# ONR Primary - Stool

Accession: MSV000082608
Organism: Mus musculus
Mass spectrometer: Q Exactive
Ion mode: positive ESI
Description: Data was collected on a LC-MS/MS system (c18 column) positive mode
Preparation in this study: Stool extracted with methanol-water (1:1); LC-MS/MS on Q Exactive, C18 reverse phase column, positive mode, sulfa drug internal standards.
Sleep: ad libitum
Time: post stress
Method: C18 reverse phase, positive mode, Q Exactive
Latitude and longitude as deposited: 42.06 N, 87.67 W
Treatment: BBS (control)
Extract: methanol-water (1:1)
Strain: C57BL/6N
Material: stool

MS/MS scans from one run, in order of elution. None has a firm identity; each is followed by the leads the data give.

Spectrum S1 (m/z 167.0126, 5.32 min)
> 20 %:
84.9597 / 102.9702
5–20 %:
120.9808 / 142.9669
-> Likely inorganic or metal-containing ion.

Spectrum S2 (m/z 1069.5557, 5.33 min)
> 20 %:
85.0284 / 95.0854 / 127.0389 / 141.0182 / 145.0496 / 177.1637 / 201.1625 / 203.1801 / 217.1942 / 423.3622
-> [M+H]+ of C54H84O21; probably Soyasaponin bg, CC1=C(O)C(=O)CC(OC2CC(C)(C)CC3C4=CCC5C6(C)CCC(OC7OC(C(=O)O)C(O)C(O)C7OC7OC(CO)C(O)C(O)C7OC7OC(C)C(O)C(O)C7O)C(C)(CO)C6CCC5(C)C4(C)CCC23C)O1 or a near isomer.
Structure candidates, most likely first: Soyasaponin bg, CC1=C(O)C(=O)CC(OC2CC(C)(C)CC3C4=CCC5C6(C)CCC(OC7OC(C(=O)O)C(O)C(O)C7OC7OC(CO)C(O)C(O)C7OC7OC(C)C(O)C(O)C7O)C(C)(CO)C6CCC5(C)C4(C)CCC23C)O1 as [M+H]+ (21%); Primulic acid, CC1OC(OC2C(OC3CCC4(C)C(CCC5(C)C4CC=C4C6CC(C)(C)CCC6(CO)C(O)CC45C)C3(C)C)OC(C(=O)O)C(OC3OC(COC4OC(CO)C(O)C(O)C4O)C(O)C(O)C3O)C2O)C(O)C(O)C1O as [M+H-2H2O]+ (3%); other (76%)

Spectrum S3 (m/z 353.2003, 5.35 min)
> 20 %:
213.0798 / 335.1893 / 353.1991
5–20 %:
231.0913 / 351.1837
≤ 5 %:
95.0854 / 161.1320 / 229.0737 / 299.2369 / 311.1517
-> Likely metal adduct ion.

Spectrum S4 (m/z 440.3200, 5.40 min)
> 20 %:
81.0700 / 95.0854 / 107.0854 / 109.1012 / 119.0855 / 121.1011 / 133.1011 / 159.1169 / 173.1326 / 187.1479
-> By mass alone: 173.1326 C13H17+, 109.1012 C8H13+, 95.0854 C7H11+. Ranked ion formulas (unconfirmed): C21H46NO8+ (score 0.29, explains 100%); C25H46NO3S+ (score 0.28, explains 100%). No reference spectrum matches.

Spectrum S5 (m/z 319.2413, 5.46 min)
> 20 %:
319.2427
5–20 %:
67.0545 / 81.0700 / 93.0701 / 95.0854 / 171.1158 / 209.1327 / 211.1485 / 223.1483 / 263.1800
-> Mass differences fit C4H8 to 263.1800. Ion formula probably C24H31+. Another ion of the same compound would help confirm this.

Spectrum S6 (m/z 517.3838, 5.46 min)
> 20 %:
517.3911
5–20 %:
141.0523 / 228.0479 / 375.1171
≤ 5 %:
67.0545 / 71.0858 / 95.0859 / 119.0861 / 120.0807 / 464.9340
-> By mass alone: 119.0861 C9H11+, 95.0859 C7H11+, 71.0858 C5H11+. No confident formula. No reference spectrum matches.

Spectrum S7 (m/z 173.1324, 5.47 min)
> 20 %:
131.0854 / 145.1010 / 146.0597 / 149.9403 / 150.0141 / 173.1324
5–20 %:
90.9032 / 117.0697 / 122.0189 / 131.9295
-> Mass differences fit C2H4 to 145.1010, C3H6 to 131.0854, C4H8 to 117.0697. Assigned ions: 145.1010 C11H13+, 131.0854 C10H11+, 117.0697 C9H9+. The ion is C13H17+. Possibly formed in the source.

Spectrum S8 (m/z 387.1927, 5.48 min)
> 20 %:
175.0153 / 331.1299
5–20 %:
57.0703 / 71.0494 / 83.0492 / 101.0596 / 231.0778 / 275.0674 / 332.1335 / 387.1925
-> Mass differences fit C4H8 to 331.1299. Fragment formulas: 331.1299 C17H19N2O5+, 275.0674 C13H11N2O5+, 83.0492 C5H7O+, 71.0494 C4H7O+. Ion formula probably C21H27N2O5+.

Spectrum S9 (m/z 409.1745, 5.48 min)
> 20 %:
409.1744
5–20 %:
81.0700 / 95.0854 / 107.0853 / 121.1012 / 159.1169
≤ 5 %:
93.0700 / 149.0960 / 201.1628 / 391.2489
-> Ion formula probably C21H26N2NaO5+. Another ion of the same compound would help confirm this.

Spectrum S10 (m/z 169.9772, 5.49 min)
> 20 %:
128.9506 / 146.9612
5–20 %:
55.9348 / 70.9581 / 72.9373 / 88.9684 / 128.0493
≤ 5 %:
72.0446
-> Likely inorganic or metal-containing ion.

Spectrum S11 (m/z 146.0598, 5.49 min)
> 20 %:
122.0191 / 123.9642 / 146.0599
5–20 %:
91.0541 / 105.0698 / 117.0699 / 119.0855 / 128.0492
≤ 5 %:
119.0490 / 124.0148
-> Mass differences fit H2O to 128.0492, HCN to 119.0490. The ion is C9H8NO+.

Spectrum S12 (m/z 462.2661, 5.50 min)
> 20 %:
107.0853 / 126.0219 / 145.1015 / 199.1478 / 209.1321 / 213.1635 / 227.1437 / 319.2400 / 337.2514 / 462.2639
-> By mass alone: 145.1015 C11H13+, 107.0853 C8H11+. No confident formula. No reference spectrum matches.

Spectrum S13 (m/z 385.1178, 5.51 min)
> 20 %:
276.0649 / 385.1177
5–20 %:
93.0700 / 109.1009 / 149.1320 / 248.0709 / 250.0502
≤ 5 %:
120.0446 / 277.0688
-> Peaks explained: 276.0649 C17H10NO3+, 250.0502 C15H8NO3+, 248.0709 C16H10NO2+, 93.0700 C7H9+. Ion C23H17N2O4+, likely [M+H]+ of C23H16N2O4; structure open.
Structure candidates for C23H16N2O4 [M+H]+, most likely first: O=C1C2=CN(c3ccc(O)cc3)C(=O)c3ccccc3NC2Oc2ccccc21 (11%); O=C1c2ccccc2NC(c2coc3ccccc3c2=O)N1c1ccccc1O (in silico) (4%); other (85%)

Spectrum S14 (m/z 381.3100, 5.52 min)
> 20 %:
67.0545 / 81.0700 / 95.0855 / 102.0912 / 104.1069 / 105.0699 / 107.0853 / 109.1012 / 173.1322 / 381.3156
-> Ion formula probably C22H41N2O3+. The call may need more than this one scan.

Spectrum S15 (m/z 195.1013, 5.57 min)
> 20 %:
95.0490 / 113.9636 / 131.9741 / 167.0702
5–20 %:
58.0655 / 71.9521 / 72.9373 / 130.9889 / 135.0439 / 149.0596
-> Mass differences fit C2H4 to 167.0702, C2H6O to 149.0596. Ion C11H15O3+, likely [M+H]+ of C11H14O3; structure open. Some main peaks are unassigned, so the spectrum may be mixed.

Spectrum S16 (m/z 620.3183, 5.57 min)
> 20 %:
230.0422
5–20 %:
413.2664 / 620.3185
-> Ion formula probably C29H51NO11P+. Another ion of the same compound would help confirm this.

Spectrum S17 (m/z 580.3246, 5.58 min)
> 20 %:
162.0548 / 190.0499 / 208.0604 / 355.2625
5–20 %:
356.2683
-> Ranked ion formulas (unconfirmed): C34H46NO7+ (score 0.24, explains 81%). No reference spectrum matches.

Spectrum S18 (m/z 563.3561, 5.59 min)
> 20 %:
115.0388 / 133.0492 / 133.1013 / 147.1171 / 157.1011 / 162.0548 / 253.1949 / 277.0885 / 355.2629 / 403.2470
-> By mass alone: 157.1011 C12H13+, 147.1171 C11H15+, 133.1013 C10H13+. No confident formula. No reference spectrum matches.

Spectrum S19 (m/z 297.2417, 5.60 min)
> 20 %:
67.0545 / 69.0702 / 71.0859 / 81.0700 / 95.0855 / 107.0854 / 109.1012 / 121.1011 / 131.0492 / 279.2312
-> Mass differences fit H2O to 279.2312. A weak lead: FA 18:1;O2, C18H34O4, [M+H-H2O]+.

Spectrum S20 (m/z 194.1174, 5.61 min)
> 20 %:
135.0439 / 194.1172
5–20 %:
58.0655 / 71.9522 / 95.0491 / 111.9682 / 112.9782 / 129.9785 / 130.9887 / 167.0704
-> Mass differences fit C3H9N to 135.0439. Peaks explained: 135.0439 C8H7O2+, 95.0491 C6H7O+, 58.0655 C3H8N+. Ion C11H16NO2+, likely [M]+ of C11H16NO2; structure open.
Structure candidates for C11H16NO2 [M]+, most likely first: (4-carboxyphenyl)methyl-trimethylazanium, C[N+](C)(C)Cc1ccc(C(=O)O)cc1 (48%); (3-carboxyphenyl)methyl-trimethylazanium, C[N+](C)(C)Cc1cccc(C(=O)O)c1 (3%); other (49%)

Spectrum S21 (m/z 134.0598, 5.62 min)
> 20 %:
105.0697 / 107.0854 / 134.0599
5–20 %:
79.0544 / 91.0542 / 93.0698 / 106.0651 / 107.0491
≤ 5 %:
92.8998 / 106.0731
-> Mass differences fit HCN to 107.0491, CO to 106.0651, HNCO to 91.0542. Peaks explained: 106.0651 C7H8N+, 91.0542 C7H7+, 79.0544 C6H7+. Ion C8H8NO+, likely [M+H]+ of C8H7NO; structure open.

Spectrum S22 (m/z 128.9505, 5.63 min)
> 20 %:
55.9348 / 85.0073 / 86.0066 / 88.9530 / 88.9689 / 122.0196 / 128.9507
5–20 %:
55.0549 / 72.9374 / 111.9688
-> Likely inorganic or metal-containing ion.

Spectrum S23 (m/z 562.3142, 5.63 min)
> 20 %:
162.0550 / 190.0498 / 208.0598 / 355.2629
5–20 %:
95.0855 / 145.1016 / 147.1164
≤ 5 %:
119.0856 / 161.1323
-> By mass alone: 147.1164 C11H15+, 145.1016 C11H13+, 95.0855 C7H11+. Ranked ion formulas (unconfirmed): C27H49NO9P+ (score 0.41, explains 100%); C34H44NO6+ (score 0.22, explains 100%). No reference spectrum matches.

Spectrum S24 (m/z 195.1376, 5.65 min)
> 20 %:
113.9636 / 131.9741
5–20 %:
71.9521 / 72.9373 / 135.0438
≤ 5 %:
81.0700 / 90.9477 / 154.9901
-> Ion C12H19O2+, likely [M+H]+ of C12H18O2; structure open. Some main peaks are unassigned, so the spectrum may be mixed.

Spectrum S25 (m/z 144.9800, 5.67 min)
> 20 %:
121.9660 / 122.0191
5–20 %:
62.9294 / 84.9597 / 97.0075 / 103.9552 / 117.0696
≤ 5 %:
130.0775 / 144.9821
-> Likely inorganic or metal-containing ion.

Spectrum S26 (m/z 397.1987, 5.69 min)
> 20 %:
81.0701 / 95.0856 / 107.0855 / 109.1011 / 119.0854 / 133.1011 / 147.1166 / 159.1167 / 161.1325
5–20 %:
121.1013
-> Ion formula probably C24H29O5+. A better scan would help confirm this.

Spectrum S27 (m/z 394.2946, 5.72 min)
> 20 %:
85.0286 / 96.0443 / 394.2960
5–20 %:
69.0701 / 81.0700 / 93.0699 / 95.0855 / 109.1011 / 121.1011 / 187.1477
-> Ion formula probably C23H40NO4+.

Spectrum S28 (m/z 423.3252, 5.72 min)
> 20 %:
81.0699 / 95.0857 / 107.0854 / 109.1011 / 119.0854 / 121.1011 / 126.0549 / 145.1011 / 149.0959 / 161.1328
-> Fragments: 149.0959 C10H13O+, 145.1011 C11H13+, 109.1011 C8H13+, 107.0854 C8H11+, 95.0857 C7H11+, 81.0699 C6H9+. Ion formula probably C29H43O2+.

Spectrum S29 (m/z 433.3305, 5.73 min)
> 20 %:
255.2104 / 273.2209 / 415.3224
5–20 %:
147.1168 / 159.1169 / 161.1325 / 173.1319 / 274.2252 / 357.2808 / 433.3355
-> [M+H]+ of C27H44O4; a weak lead is Barbourgenin, CC1C2C(CC3C4CCC5CC(O)CCC5(C)C4CCC32C)OC12CCC(CO)CO2 or something close to it.

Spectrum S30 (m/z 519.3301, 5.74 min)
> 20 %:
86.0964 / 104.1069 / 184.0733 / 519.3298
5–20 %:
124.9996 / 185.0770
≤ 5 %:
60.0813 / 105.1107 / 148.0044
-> By mass alone: 104.1069 C5H14NO+, 86.0964 C5H12N+. No confident formula. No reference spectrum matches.

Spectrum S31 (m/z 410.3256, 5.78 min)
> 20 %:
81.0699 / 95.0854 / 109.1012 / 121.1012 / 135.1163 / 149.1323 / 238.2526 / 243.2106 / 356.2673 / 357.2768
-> Main product ions: 238.2526 C16H32N+, 135.1163 C10H15+, 121.1012 C9H13+, 109.1012 C8H13+, 95.0854 C7H11+, 81.0699 C6H9+. The ion is C24H44NO4+.

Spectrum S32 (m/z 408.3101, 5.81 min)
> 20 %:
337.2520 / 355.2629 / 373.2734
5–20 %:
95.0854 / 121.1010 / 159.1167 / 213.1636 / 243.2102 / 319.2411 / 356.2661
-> Mass differences fit H2O + NH3 to 373.2734. [M+NH4]+ of C24H38O4; a weak lead is 7alpha-hydroxy-3-oxo-5beta-cholan-24-oate, CC(CCC(=O)O)C1CCC2C3C(O)CC4CC(=O)CCC4(C)C3CCC12C or something close to it. Class: Steroids and steroid derivatives.
Structure candidates for C24H38O4 [M+NH4]+, most likely first: Apocholic acid, CC(CCC(=O)O)C1CCC2=C3CCC4CC(O)CCC4(C)C3CC(O)C21C (30%); 7alpha-hydroxy-3-oxo-5beta-cholan-24-oate, CC(CCC(=O)O)C1CCC2C3C(O)CC4CC(=O)CCC4(C)C3CCC12C (12%); other (58%)

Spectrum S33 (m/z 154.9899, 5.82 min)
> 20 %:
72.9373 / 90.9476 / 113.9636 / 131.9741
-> Likely inorganic or metal-containing ion.

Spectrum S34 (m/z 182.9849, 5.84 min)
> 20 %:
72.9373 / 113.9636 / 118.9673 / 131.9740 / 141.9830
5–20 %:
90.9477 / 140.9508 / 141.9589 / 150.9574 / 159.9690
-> Likely inorganic or metal-containing ion.
